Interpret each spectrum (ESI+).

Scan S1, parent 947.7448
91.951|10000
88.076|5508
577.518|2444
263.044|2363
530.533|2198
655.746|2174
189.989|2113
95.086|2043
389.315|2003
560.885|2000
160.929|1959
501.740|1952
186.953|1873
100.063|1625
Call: Best ion formula, uncertain: C59H104KO6+. Another ion of the same compound would help confirm this. Much of the strong signal is not assigned to this ion. Retention 1262 s. CE 27.5.

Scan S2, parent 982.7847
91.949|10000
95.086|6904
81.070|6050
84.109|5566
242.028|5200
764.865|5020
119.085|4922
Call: Best ion formula, uncertain: C64H104NO6+. Much of the strong signal is not assigned to this ion. Retention 1173 s. CE 27.5.

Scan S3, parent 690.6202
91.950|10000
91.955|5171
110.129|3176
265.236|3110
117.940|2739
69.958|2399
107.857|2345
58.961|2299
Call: Reads as inorganic or metal-containing ion. Retention 1692 s. CE 27.5.

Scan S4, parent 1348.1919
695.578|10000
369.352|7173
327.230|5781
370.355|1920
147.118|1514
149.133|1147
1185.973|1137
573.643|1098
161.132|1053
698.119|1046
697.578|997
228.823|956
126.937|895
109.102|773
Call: Low-mass fragments fit 149.133 C11H17+, 147.118 C11H15+, 109.102 C8H13+. The spectrum may be mixed. Retention 1336 s. CE 27.5.

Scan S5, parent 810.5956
184.074|10000 (C5H15NO4P+)
71.086|2012 (C5H11+)
57.070|1689 (C4H9+)
85.102|1469 (C6H13+)
57.034|804 (C3H5O+)
669.618|642 (C45H81O3+)
91.949|545
91.955|536
86.097|525 (C5H12N+)
146.982|510
Call: Ion C46H85NO8P+, likely [M+H]+ of C46H84NO8P; structure open. Likely class: Glycerophospholipids. The spectrum may be mixed. Retention 982 s. CE 27.5.

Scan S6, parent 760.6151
184.074|10000 (C5H15NO4P+)
91.951|854
57.071|617 (C4H9+)
71.086|602 (C5H11+)
Call: Likely the lipid PC O-35:1 (C43H86NO7P, [M+H]+). The spectrum may be mixed. Retention 982 s. CE 27.5.

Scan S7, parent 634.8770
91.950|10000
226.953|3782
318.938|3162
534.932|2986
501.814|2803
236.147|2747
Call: Reads as inorganic or metal-containing ion. Retention 1659 s. CE 27.5.

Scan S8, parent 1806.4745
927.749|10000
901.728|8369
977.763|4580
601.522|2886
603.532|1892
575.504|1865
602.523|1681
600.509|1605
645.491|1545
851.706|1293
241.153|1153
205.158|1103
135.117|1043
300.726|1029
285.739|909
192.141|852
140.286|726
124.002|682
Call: Best ion formula, uncertain: C118H197O12+. Another ion of the same compound would help confirm this. Much of the strong signal is not assigned to this ion. Retention 1219 s. CE 27.5.

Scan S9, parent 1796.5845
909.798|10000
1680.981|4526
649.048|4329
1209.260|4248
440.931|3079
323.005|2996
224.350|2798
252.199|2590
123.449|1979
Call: Ion formula C114H212NaO12+; adduct and structure open. Another ion of the same compound would help confirm this. Much of the strong signal is not assigned to this ion. Retention 1288 s. CE 27.5.

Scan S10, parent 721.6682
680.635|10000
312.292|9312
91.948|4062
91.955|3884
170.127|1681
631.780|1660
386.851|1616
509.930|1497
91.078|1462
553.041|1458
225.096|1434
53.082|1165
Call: Best ion formula, uncertain: C49H86NO2+. What was isolated is the M+1 isotope of that ion. Retention 1311 s. CE 27.5.

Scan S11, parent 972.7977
91.954|10000
81.070|9121 (C6H9+)
95.086|7588 (C7H11+)
93.070|6230 (C7H9+)
107.086|4375 (C8H11+)
109.102|4338 (C8H13+)
79.054|4119 (C6H7+)
91.055|3914 (C7H7+)
133.102|3772 (C10H13+)
105.070|3545 (C8H9+)
119.086|3501 (C9H11+)
524.446|3040
121.101|2939 (C9H13+)
900.042|2932
884.405|2893
651.527|2856 (C42H69NO4+•)
131.085|2842 (C10H11+)
899.250|2766
Call: Best ion formula, uncertain: C63H106NO6+. Retention 1166 s. CE 27.5.

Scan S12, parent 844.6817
184.074|10000 (C5H15NO4P+)
91.952|1964
286.838|571
254.714|467
Call: Ion C48H95NO8P+, likely [M+H]+ of C48H94NO8P; structure open. Retention 1035 s. CE 27.5.

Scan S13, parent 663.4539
495.266|10000 (C30H40O4P+)
551.335|5386
439.204|2461 (C26H32O4P+)
91.950|2031
549.893|1224
204.111|1204
522.182|1136
482.465|1120
197.938|958
81.923|928
Call: [M+H]+ of C42H63O4P, probably Tris(2,4-di-tert-butylphenyl)phosphate, CC(C)(C)c1ccc(OP(=O)(Oc2ccc(C(C)(C)C)cc2C(C)(C)C)Oc2ccc(C(C)(C)C)cc2C(C)(C)C)c(C(C)(C)C)c1. This scan alone may not settle the call. Retention 2106 s. CE 27.5.
Structure candidates for C42H63O4P [M+H]+, most likely first: Tris(2,4-di-tert-butylphenyl)phosphate, CC(C)(C)c1ccc(OP(=O)(Oc2ccc(C(C)(C)C)cc2C(C)(C)C)Oc2ccc(C(C)(C)C)cc2C(C)(C)C)c(C(C)(C)C)c1: 0.74; tris(3,5-ditert-butylphenyl) phosphate, CC(C)(C)c1cc(OP(=O)(Oc2cc(C(C)(C)C)cc(C(C)(C)C)c2)Oc2cc(C(C)(C)C)cc(C(C)(C)C)c2)cc(C(C)(C)C)c1: 0.04; something else: 0.22

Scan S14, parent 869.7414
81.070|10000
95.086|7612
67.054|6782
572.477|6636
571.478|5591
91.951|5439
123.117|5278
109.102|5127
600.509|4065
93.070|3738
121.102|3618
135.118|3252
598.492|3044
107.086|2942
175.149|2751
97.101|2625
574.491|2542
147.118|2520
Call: Best ion formula, uncertain: C55H98NO6+. Retention 1151 s. CE 27.5.

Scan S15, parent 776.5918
184.074|10000
652.603|7163 (C42H79NNaO2+)
239.096|5215
241.093|4749
91.953|4060
225.044|3748
167.057|3494
240.095|2935
301.061|1865
185.078|1753
299.062|1654
146.983|1633 (C2H5NaO4P+)
91.058|1500
221.085|1461
169.053|1317 (C11H7NO+•)
352.061|1260
226.045|1176
227.041|1155
Call: Best ion formula, uncertain: C44H84NNaO6P+. Another ion of the same compound would help confirm this. The spectrum may be mixed. Retention 900 s. CE 27.5.

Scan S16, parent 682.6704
60.045|10000 (C2H6NO+)
664.654|8438
282.279|5376 (C18H36NO+)
300.291|5371 (C18H38NO2+)
91.955|5210
264.271|4841 (C18H34N+)
91.949|4314
182.870|3032
170.165|2791
Call: [M+H]+ of Cer 43:0;O3, C43H87NO4. This scan alone may not settle the call. Retention 1080 s. CE 27.5.

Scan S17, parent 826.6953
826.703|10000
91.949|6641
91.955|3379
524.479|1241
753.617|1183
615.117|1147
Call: Best ion formula, uncertain: C51H94NaO6+. What was isolated is the M+1 isotope of that ion. Retention 1230 s. CE 27.5.

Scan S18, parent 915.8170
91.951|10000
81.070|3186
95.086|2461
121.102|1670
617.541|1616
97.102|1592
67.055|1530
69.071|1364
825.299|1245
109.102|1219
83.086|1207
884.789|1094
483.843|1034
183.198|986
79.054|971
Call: Low-mass fragments fit 121.102 C9H13+, 109.102 C8H13+, 97.102 C7H13+, 95.086 C7H11+, 83.086 C6H11+, 81.070 C6H9+, 79.054 C6H7+, 69.071 C5H9+, 67.055 C5H7+. Retention 1238 s. CE 27.5.

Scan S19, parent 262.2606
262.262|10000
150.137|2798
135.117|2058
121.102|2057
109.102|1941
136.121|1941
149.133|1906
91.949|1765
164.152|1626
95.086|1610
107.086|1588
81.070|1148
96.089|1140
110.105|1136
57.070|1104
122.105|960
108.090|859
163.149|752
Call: Ion formula C19H33+; adduct and structure open. What was isolated is the M+1 isotope of that ion. Retention 1294 s. CE 27.5.

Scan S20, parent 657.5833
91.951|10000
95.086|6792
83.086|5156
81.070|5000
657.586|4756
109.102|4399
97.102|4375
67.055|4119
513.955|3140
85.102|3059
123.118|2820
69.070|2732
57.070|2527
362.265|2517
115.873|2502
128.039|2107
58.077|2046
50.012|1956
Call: Low-mass fragments fit 123.118 C9H15+, 109.102 C8H13+, 97.102 C7H13+, 95.086 C7H11+, 85.102 C6H13+, 83.086 C6H11+, 81.070 C6H9+, 69.070 C5H9+, 67.055 C5H7+, 57.070 C4H9+. Retention 1288 s. CE 27.5.

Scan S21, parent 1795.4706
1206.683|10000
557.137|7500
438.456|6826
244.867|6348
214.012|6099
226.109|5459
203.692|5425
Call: Best ion formula, uncertain: C116H196NO12+. Another ion of the same compound would help confirm this. Much of the strong signal is not assigned to this ion. Retention 1170 s. CE 27.5.

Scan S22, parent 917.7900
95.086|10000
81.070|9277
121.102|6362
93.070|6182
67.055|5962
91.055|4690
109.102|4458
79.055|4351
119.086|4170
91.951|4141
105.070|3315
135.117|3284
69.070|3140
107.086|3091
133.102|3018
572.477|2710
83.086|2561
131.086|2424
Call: Low-mass fragments fit 135.117 C10H15+, 133.102 C10H13+, 131.086 C10H11+, 121.102 C9H13+, 119.086 C9H11+, 109.102 C8H13+, 107.086 C8H11+, 105.070 C8H9+, 95.086 C7H11+, 93.070 C7H9+, 91.055 C7H7+, 83.086 C6H11+, 81.070 C6H9+, 79.055 C6H7+, 69.070 C5H9+, 67.055 C5H7+. The spectrum may be mixed. Retention 1123 s. CE 27.5.

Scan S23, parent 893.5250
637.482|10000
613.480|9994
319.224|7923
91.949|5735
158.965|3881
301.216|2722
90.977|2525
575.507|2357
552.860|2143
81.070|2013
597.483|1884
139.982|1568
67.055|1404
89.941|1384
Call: Low-mass fragments fit 81.070 C6H9+, 67.055 C5H7+. The spectrum may be mixed. Retention 1065 s. CE 27.5.

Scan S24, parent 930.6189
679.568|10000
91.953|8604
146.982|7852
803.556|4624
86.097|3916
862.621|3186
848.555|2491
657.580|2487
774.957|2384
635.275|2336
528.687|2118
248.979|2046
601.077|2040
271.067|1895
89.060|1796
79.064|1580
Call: Low-mass fragments fit 89.060 C4H9O2+, 86.097 C5H12N+. Retention 857 s. CE 27.5.

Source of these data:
Mass spectrometer: Thermo Q Exactive Orbitrap
Run type: pooled QC
Sample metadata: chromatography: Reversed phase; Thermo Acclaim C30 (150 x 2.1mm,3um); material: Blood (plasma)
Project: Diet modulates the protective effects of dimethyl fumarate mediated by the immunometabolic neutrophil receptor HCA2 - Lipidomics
